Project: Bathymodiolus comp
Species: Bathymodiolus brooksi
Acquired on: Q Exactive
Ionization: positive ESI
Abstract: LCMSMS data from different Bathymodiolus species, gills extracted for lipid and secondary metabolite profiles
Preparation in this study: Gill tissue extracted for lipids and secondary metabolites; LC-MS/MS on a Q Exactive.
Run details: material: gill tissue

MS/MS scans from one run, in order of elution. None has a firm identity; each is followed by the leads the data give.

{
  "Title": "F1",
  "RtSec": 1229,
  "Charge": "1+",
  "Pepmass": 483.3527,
  "peakList": [[57.0343, 7.90, "C3H5O+"], [57.0709, 1.10], [59.0499, 100.00, "C3H7O+"], [60.0531, 1.42], [62.0608, 1.72], [67.0546, 1.01], [69.0705, 1.57], [71.0862, 1.42], [81.0704, 1.48], [83.0858, 1.21], [85.1017, 1.26], [89.0601, 3.97], [101.0601, 16.42, "C5H9O2+"], [101.0957, 1.06], [104.1076, 7.01], [105.1109, 1.02], [115.0757, 2.02], [117.0913, 20.58, "C6H13O2+"], [133.0858, 1.32], [157.0829, 1.18], [175.1330, 1.80], [184.0730, 7.64], [221.9510, 1.69], [277.9734, 1.07], [311.2586, 9.28], [357.9440, 1.47], [359.0302, 1.01], [374.7603, 1.14], [453.1357, 1.27], [471.1842, 1.33]]
}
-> Likely PPG (8), CC(O)COC(C)COC(C)COC(C)COC(C)COC(C)COC(C)COC(C)CO or a close isomer (C24H50O9, [M+H]+).
Candidates for C24H50O9 [M+H]+, with the chance of each: PPG (8), CC(O)COC(C)COC(C)COC(C)COC(C)COC(C)COC(C)COC(C)CO 0.21; CC(O)COC(C)COC(C)COC(C)COCC(C)OCC(C)OCC(C)OCC(C)O 0.13; something else 0.66

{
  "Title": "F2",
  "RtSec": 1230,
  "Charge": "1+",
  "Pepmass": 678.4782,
  "peakList": [[57.0706, 27.08, "C4H9+"], [71.0861, 29.00, "C5H11+"], [85.1016, 11.22, "C6H13+"], [87.0445, 25.78, "C4H7O2+"], [89.0602, 100.00, "C4H9O2+"], [121.0647, 8.47, "C8H9O+"], [133.0860, 78.12, "C6H13O3+"], [147.0815, 7.81, "C10H11O+"], [200.1940, 7.15], [203.0082, 8.72], [209.8945, 5.82], [227.9530, 5.76], [247.2068, 34.74, "C17H27O+"], [291.2319, 34.74, "C19H31O2+"], [444.1826, 5.85], [578.0505, 6.42]]
}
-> [M+NH4]+ of C35H64O11; a weak lead is CC(C)CCCCCCc1ccc(OCCOCCOCCOCCOCCOCCOCCOCCOCCOCCO)cc1 or something close to it.
Candidates for C35H64O11 [M+NH4]+, with the chance of each: CCCCCCCCCc1ccc(OCCOCCOCCOCCOCCOCCOCCOCCOCCOCCO)cc1 0.29; CCCCCCC(C)(C)c1ccc(OCCOCCOCCOCCOCCOCCOCCOCCOCCOCCO)cc1 0.14; CC(C)C(C)CC(C)(C)c1ccc(OCCOCCOCCOCCOCCOCCOCCOCCOCCOCCO)cc1 0.06; CC(C)CCCCCCc1ccc(OCCOCCOCCOCCOCCOCCOCCOCCOCCOCCO)cc1 0.03; something else 0.48

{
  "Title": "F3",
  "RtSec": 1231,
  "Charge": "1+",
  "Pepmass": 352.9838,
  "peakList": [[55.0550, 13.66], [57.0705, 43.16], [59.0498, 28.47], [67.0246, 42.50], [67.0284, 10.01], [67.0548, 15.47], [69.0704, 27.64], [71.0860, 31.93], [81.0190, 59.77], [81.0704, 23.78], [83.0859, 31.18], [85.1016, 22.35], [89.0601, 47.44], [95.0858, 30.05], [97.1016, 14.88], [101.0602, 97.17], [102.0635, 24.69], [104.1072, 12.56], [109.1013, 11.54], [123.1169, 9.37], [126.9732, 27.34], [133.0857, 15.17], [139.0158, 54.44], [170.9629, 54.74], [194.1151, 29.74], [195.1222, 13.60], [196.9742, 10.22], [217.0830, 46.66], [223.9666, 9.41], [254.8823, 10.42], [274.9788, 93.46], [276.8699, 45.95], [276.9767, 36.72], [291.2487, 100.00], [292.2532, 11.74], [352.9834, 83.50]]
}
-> Small ions: 123.1169 C9H15+, 109.1013 C8H13+, 104.1072 C5H14NO+, 101.0602 C5H9O2+, 97.1016 C7H13+, 95.0858 C7H11+, 89.0601 C4H9O2+, 85.1016 C6H13+, 83.0859 C6H11+, 81.0704 C6H9+, 71.0860 C5H11+, 69.0704 C5H9+, 67.0548 C5H7+, 57.0705 C4H9+. Commonly read as 89.0601 (polyethylene glycol unit), though other structures fit.

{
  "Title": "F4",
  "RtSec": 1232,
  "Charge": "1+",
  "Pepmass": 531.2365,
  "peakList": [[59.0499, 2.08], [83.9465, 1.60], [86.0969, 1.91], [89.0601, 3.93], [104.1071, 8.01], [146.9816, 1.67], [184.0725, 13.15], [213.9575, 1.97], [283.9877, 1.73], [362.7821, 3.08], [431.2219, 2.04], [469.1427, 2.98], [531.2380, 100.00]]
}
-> Small ions: 104.1071 C5H14NO+, 89.0601 C4H9O2+, 86.0969 C5H12N+. Commonly read as 104.1071 (choline), 89.0601 (polyethylene glycol unit), though other structures fit.

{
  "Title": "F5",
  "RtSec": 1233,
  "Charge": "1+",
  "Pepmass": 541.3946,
  "peakList": [[54.9180, 1.43], [57.0343, 10.06, "C3H5O+"], [59.0499, 100.00, "C3H7O+"], [68.9227, 1.41], [69.0705, 1.97], [71.0862, 1.85], [81.0702, 1.91], [86.0965, 2.17], [87.0442, 2.17], [89.0602, 5.23, "C4H9O2+"], [99.0447, 2.54], [101.0601, 15.43, "C5H9O2+"], [104.1073, 5.40], [115.0755, 2.66], [117.0912, 18.10, "C6H13O2+"], [133.0857, 1.85], [146.9810, 10.39], [155.0102, 1.72], [161.1332, 1.47], [175.1479, 2.01], [184.0718, 1.77], [223.9488, 1.79], [225.9468, 2.49], [241.1951, 3.23], [259.2056, 11.85, "C18H27O+"], [260.2102, 5.23], [325.1316, 2.13], [326.1340, 22.27], [327.1305, 32.50], [344.1434, 1.72], [345.1393, 1.98], [370.0847, 1.44], [404.1963, 1.54], [429.2505, 1.51], [480.1370, 8.01], [481.1346, 8.68]]
}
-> Tentatively PPG (9), CC(O)COC(C)COC(C)COC(C)COC(C)COC(C)COC(C)COC(C)COC(C)CO (C27H56O10, [M+H]+).
Candidates for C27H56O10 [M+H]+, with the chance of each: PPG (9), CC(O)COC(C)COC(C)COC(C)COC(C)COC(C)COC(C)COC(C)COC(C)CO 0.70; something else 0.30

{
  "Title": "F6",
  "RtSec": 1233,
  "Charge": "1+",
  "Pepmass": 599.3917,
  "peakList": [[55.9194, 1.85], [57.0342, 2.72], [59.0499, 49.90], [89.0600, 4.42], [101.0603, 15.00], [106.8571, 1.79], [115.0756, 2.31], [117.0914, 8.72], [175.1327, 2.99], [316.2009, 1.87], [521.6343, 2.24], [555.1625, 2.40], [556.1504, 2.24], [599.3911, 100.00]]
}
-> Small ions: 117.0914 C6H13O2+, 101.0603 C5H9O2+, 89.0600 C4H9O2+, 57.0342 C3H5O+.

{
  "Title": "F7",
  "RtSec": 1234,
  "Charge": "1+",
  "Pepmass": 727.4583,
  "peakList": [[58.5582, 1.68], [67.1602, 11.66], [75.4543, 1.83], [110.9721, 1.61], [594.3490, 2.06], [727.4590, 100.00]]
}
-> Tentative composition C37H68NaO12+. This ion alone may not settle the call.

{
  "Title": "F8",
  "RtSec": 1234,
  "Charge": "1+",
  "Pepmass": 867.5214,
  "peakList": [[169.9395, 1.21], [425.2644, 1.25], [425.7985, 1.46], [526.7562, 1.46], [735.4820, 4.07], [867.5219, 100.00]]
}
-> Tentative composition C48H76NaO12+.

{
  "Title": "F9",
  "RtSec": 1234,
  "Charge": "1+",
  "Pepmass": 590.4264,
  "peakList": [[57.0706, 10.07, "C4H9+"], [59.0497, 5.19, "C3H7O+"], [71.0862, 37.35, "C5H11+"], [81.0706, 4.26, "C6H9+"], [85.1016, 24.21, "C6H13+"], [87.0446, 16.93, "C4H7O2+"], [89.0603, 100.00], [102.0371, 4.27], [104.0377, 4.49], [121.0648, 10.48, "C8H9O+"], [133.0859, 56.45], [139.0151, 5.61], [165.0912, 11.24, "C10H13O2+"], [177.1119, 7.07], [181.2293, 4.60], [247.2057, 24.78, "C17H27O+"], [254.9166, 5.26], [291.2329, 33.76, "C19H31O2+"], [447.1823, 8.05], [500.4059, 5.37]]
}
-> [M+NH4]+ of C31H56O9; a weak lead is CCCCCCCCCc1ccc(OCCOCCOCCOCCOCCOCCOCCOCCO)cc1 or something close to it. Class: Phenol ethers.
Candidates for C31H56O9 [M+NH4]+, with the chance of each: CCCCCCCCCc1ccc(OCCOCCOCCOCCOCCOCCOCCOCCO)cc1 0.42; CCCCCCC(C)(C)c1ccc(OCCOCCOCCOCCOCCOCCOCCOCCO)cc1 0.07; CCC(C)CCC(CC)c1ccc(OCCOCCOCCOCCOCCOCCOCCOCCO)cc1 0.03; something else 0.48

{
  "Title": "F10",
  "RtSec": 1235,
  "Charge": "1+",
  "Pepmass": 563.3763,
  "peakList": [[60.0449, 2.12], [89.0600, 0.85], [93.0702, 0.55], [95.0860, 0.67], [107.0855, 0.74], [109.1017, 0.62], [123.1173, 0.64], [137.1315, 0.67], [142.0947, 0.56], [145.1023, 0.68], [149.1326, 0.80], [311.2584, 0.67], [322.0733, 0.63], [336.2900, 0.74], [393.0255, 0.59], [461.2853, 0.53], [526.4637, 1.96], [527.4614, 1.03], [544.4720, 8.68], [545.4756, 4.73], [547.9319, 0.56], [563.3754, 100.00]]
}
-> Composition C27H56NaO10+; not identified further. This ion alone may not settle the call.

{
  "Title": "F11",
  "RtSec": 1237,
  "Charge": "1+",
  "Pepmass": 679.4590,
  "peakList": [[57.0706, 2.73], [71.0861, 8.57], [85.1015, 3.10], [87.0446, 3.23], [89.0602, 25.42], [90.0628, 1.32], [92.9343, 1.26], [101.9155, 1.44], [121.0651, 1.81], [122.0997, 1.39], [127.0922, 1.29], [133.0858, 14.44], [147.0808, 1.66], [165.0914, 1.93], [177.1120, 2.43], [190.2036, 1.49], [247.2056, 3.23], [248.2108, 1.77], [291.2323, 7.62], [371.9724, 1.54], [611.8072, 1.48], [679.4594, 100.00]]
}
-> Small ions: 133.0858 C6H13O3+, 121.0651 C8H9O+, 89.0602 C4H9O2+, 87.0446 C4H7O2+, 85.1015 C6H13+, 71.0861 C5H11+. Commonly read as 133.0858 (polyethylene glycol unit), 89.0602 (polyethylene glycol unit), though other structures fit.

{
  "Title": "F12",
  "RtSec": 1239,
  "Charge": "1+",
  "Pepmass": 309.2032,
  "peakList": [[57.0343, 5.34, "C3H5O+"], [57.0705, 2.05], [59.0499, 68.60, "C3H7O+"], [69.0703, 1.79], [83.0859, 1.01], [95.0859, 2.30], [107.0497, 3.46, "C7H7O+"], [111.0421, 5.05, "C4H8NaO2+"], [111.1170, 2.72], [117.0912, 10.60, "C6H13O2+"], [149.0595, 2.56], [158.9625, 0.85], [181.0860, 6.50], [221.1516, 6.63, "C12H22NaO2+"], [232.8356, 0.92], [250.8827, 0.95], [260.8758, 0.77], [280.8474, 0.90], [294.8359, 6.00], [309.2034, 100.00, "precursor"]]
}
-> Tentatively 2,2,4-Trimethyl-1,3-pentadienol diisobutyrate, CC(C)C(=O)OCC(C)(C)C(OC(=O)C(C)C)C(C)C (C16H30O4, [M+Na]+).
Candidates for C16H30O4 [M+Na]+, with the chance of each: 2,2,4-Trimethyl-1,3-pentadienol diisobutyrate, CC(C)C(=O)OCC(C)(C)C(OC(=O)C(C)C)C(C)C 0.52; something else 0.48

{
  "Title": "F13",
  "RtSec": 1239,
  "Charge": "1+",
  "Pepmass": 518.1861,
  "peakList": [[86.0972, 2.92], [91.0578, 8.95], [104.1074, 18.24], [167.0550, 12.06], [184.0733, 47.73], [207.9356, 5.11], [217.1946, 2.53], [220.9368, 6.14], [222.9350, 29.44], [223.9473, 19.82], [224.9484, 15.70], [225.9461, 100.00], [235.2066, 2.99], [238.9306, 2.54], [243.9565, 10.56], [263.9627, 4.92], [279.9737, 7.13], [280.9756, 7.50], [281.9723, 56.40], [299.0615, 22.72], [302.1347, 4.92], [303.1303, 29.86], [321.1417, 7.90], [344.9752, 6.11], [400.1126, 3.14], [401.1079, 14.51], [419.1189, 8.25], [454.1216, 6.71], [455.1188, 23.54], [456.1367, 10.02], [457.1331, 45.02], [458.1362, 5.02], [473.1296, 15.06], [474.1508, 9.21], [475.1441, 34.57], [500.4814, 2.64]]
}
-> Losses from the precursor: C2H7N to 473.1296. Small ions: 104.1074 C5H14NO+. Commonly read as 104.1074 (choline), though other structures fit.

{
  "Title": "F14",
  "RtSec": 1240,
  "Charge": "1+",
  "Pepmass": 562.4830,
  "peakList": [[60.0451, 5.11, "C2H6NO+"], [81.0702, 0.70], [95.0858, 2.19, "C7H11+"], [107.0865, 0.50], [109.1015, 0.96, "C8H13+"], [121.1016, 0.66], [133.1013, 0.64], [135.1165, 1.13, "C10H15+"], [160.1329, 0.70], [161.1325, 0.55], [163.1467, 0.52], [185.8009, 0.53], [191.1792, 2.26, "C14H23+"], [217.1939, 0.63], [220.9362, 0.56], [311.2565, 0.52], [322.2733, 1.21], [380.3430, 0.64], [507.0333, 0.53], [508.4510, 0.71], [526.4611, 5.92], [527.4566, 0.68], [544.4724, 18.42, "C35H62NO3+"], [545.4734, 3.59], [562.4820, 100.00, "precursor"]]
}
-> [M+H]+ of C35H63NO4; a weak lead is 35-aminobacteriohopane-31,32,33,34-tetrol, CC(CC(O)C(O)C(O)C(O)CN)C1CCC2(C)C1CCC1(C)C2CCC2C3(C)CCCC(C)(C)C3CCC21C or something close to it.
Candidates for C35H63NO4 [M+H]+, with the chance of each: 35-aminobacteriohopane-31,32,33,34-tetrol, CC(CC(O)C(O)C(O)C(O)CN)C1CCC2(C)C1CCC1(C)C2CCC2C3(C)CCCC(C)(C)C3CCC21C 0.37; CC1(C)CCCC2(C)C1CCC1(C)C2CCC2C3(C)CCC(C(CO)CCC(O)C(O)C(O)CN)C3CCC21C (in silico) 0.03; something else 0.60

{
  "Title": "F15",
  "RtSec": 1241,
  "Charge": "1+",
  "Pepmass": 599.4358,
  "peakList": [[57.0342, 7.82, "C3H5O+"], [57.0706, 5.51, "C4H9+"], [59.0499, 100.00, "C3H7O+"], [64.0688, 3.56], [85.1016, 4.01, "C6H13+"], [87.0444, 4.47, "C4H7O2+"], [89.0601, 7.18, "C4H9O2+"], [101.0601, 27.39, "C5H9O2+"], [117.0913, 18.38, "C6H13O2+"], [133.0859, 5.03, "C6H13O3+"], [147.0560, 4.12], [236.9473, 4.21], [277.7254, 4.57], [320.6546, 4.91], [347.2714, 4.58], [442.9079, 4.42], [447.1819, 4.53], [555.1528, 6.00]]
}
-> [M+H]+ of C30H62O11; a weak lead is CC(O)COC(C)COC(C)COC(C)COC(C)COCC(C)OCC(C)OCC(C)OCC(C)OCC(C)O or something close to it. Class: Organooxygen compounds.
Candidates for C30H62O11 [M+H]+, with the chance of each: PPG (10), CC(O)COC(C)COC(C)COC(C)COC(C)COC(C)COC(C)COC(C)COC(C)COC(C)CO 0.30; CC(O)COC(C)COC(C)COC(C)COC(C)COCC(C)OCC(C)OCC(C)OCC(C)OCC(C)O 0.13; something else 0.57
